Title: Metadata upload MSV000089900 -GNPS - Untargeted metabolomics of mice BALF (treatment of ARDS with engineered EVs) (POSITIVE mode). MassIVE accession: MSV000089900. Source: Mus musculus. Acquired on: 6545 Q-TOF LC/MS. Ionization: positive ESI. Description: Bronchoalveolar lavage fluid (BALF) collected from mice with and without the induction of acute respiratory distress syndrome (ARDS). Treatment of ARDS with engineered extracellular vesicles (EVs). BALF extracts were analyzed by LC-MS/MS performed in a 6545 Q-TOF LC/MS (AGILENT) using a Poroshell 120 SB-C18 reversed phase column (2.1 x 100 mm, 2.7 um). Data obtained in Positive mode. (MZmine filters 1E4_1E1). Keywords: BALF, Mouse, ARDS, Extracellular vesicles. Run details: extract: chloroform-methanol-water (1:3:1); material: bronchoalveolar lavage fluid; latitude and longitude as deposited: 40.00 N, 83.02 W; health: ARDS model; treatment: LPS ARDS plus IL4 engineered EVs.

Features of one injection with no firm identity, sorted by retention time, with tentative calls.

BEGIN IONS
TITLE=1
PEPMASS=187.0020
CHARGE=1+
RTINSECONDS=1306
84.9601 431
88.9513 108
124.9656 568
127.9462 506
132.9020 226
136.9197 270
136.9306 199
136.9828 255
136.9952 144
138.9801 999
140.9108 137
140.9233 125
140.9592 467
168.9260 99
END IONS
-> Reads as inorganic or metal-containing ion. This scan alone may not settle the call.

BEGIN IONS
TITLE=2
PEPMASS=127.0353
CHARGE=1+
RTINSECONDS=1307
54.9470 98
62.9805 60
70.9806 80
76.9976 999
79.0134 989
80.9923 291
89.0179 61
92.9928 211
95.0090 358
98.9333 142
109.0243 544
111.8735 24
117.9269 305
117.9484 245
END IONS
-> Probably not a sample metabolite as such: magnesium adduct ion, MgC3H7N2O2+.

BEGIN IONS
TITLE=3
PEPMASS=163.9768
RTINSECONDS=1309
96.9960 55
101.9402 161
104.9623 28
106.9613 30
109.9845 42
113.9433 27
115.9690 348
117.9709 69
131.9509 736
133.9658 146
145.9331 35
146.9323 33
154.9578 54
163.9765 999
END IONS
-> Reads as inorganic or metal-containing ion.

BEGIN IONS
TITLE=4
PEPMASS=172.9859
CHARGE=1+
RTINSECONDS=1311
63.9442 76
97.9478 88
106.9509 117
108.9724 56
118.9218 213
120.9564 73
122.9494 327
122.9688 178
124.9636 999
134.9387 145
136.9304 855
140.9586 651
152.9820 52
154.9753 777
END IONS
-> Reads as inorganic or metal-containing ion.

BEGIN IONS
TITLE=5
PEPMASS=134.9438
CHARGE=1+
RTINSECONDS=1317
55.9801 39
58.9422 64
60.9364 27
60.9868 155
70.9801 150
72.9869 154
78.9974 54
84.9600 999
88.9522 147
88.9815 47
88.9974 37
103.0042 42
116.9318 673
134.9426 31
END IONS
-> Reads as inorganic or metal-containing ion.

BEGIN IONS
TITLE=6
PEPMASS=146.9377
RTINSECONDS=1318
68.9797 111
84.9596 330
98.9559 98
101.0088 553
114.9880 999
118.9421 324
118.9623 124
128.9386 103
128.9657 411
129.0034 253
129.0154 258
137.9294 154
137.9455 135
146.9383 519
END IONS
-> Reads as inorganic or metal-containing ion.

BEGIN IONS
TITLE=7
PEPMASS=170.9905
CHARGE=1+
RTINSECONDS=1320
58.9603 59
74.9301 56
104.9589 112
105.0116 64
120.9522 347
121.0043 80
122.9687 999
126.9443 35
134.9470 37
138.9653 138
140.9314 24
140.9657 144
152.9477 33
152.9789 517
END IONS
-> Reads as inorganic or metal-containing ion.

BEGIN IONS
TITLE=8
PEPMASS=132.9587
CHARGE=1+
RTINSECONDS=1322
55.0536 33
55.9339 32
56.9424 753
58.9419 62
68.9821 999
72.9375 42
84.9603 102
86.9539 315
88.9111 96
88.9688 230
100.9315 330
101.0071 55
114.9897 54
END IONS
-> Reads as inorganic or metal-containing ion.

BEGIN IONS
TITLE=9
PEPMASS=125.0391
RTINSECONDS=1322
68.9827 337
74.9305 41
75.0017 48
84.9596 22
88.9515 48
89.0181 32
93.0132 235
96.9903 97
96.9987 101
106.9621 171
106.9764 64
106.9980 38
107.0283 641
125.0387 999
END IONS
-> Probably not a sample metabolite as such: aluminium adduct ion, AlC2H10O4+.

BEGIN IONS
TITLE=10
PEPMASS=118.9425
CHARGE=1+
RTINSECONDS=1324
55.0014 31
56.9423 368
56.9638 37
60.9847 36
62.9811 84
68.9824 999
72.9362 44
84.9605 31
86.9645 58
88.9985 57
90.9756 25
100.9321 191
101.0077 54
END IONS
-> Reads as inorganic or metal-containing ion.

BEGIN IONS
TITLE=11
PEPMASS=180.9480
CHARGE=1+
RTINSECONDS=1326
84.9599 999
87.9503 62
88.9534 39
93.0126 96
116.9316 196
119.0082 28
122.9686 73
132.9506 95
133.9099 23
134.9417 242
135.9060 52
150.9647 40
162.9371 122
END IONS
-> Reads as inorganic or metal-containing ion.

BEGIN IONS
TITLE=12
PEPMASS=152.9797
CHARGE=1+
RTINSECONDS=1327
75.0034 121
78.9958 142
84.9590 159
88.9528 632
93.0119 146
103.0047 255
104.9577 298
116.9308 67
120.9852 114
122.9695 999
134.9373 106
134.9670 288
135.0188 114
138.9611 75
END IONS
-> Reads as inorganic or metal-containing ion.

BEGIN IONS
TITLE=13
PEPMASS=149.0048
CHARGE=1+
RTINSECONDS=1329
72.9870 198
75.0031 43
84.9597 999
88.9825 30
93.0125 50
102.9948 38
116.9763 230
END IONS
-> Reads as inorganic or metal-containing ion.

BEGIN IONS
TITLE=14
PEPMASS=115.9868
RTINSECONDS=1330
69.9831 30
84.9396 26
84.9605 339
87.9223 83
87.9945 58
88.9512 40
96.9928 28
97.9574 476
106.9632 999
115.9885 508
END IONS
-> Reads as inorganic or metal-containing ion.

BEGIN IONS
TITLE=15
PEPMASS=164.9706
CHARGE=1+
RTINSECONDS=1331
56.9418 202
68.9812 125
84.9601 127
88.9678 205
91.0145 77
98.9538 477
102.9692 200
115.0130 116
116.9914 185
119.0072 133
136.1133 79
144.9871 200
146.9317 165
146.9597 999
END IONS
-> Reads as inorganic or metal-containing ion.
